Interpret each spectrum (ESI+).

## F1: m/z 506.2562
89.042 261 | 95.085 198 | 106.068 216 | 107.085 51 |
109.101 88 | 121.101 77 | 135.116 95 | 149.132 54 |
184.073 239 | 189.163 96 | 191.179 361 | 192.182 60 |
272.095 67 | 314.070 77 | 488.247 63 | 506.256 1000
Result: Formula candidates: C27H40NO6S+ (score 0.55, explains 95%). If C27H40NO6S+: main product ions: 488.247 C27H38NO5S+, 314.070 C13H16NO6S+, 272.095 C12H18NO4S+, 189.163 C14H21+, 149.132 C11H17+, 109.101 C8H13+, 107.085 C8H11+, 106.068 C4H12NS+, 95.085 C7H11+, 89.042 C4H9S+. Losses from the precursor: H2O to 488.247. Retention time: 9.3 min.

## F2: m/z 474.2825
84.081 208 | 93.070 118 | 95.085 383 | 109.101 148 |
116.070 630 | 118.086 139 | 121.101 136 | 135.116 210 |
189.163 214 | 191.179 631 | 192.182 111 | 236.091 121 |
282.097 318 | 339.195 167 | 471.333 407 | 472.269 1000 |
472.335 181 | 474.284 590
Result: Formula candidates: C27H40NO6+ (score 0.18, explains 82%). Fragments with one fitting formula: 118.086 C5H12NO2+, 116.070 C5H10NO2+, 109.101 C8H13+, 95.085 C7H11+, 93.070 C7H9+, 84.081 C5H10N+. Retention time: 9.3 min.

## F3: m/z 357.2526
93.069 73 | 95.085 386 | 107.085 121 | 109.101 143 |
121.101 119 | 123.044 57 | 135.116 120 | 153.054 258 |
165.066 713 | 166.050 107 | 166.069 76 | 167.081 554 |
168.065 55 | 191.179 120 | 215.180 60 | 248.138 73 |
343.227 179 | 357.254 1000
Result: Fragments with one fitting formula: 109.101 C8H13+, 107.085 C8H11+, 95.085 C7H11+, 93.069 C7H9+. Retention time: 9.3 min.

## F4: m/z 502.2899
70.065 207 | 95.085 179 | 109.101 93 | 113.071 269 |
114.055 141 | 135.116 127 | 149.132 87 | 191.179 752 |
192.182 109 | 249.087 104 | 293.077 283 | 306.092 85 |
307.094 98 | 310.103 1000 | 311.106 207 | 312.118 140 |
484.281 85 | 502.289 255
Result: Formula candidates: C27H40N3O6+ (score 0.37, explains 81%). Fragments with one fitting formula: 149.132 C11H17+, 114.055 C5H8NO2+, 113.071 C5H9N2O+, 95.085 C7H11+, 70.065 C4H8N+. Retention time: 9.3 min.

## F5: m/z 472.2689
84.080 86 C5H10N+ | 95.085 481 C7H11+ | 107.085 131 C8H11+ | 109.101 149 C8H13+ |
116.070 382 C5H10NO2+ | 121.101 158 | 135.117 249 | 149.132 92 C11H17+ |
189.164 132 C14H21+ | 191.179 741 | 192.182 87 | 220.060 106 C11H10NO4+ |
236.092 126 C12H14NO4+ | 238.107 207 C12H16NO4+ | 280.082 112 C13H14NO6+ | 281.077 552 |
282.096 182 C13H16NO6+ | 472.269 1000 C27H38NO6+ precursor
Result: C27H38NO6+; most likely C27H37NO6 as [M+H]+. No structure assigned. Confidence 0.88. Retention time: 9.4 min.

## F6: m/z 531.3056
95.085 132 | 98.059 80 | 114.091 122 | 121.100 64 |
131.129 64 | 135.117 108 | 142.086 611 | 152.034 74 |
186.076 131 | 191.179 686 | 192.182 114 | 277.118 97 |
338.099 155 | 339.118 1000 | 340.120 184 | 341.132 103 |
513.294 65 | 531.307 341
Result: Fragments with one fitting formula: 131.129 C5H15N4+, 95.085 C7H11+. Retention time: 9.5 min.

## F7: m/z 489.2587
95.085 209 C7H11+ | 106.050 68 C3H8NO3+ | 107.085 69 C8H11+ | 109.100 97 C8H13+ |
121.101 79 | 132.102 100 C6H14NO2+ | 135.116 137 | 164.034 244 C8H6NO3+ |
166.050 122 C8H8NO3+ | 191.179 456 | 192.028 85 C9H6NO4+ | 192.183 68 |
196.059 104 C9H10NO4+ | 297.071 1000 C12H13N2O7+ | 298.075 127 | 299.086 98 C12H15N2O7+ |
486.303 84 | 489.260 97 C26H37N2O7+ precursor
Result: C26H37N2O7+; most likely C26H36N2O7 as [M+H]+. No structure assigned. Confidence 0.77. Retention time: 9.7 min.

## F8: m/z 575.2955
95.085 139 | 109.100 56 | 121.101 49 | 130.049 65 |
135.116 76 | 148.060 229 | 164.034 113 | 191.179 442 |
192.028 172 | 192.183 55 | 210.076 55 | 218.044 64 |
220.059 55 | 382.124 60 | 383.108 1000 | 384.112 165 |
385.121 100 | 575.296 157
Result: Fragments with one fitting formula: 130.049 C5H8NO3+, 95.085 C7H11+. Retention time: 9.7 min.

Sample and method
Source: Dactylospongia (sponge)
Sample: method: C18 reversed phase, positive ESI, Bruker ImpactII Qq-TOF; setting: Solomon Islands; extract: dichloromethane-methanol (1:1); material: frozen sponge tissue
Title: Mass spec data for marine sponges of disparate phylogeny
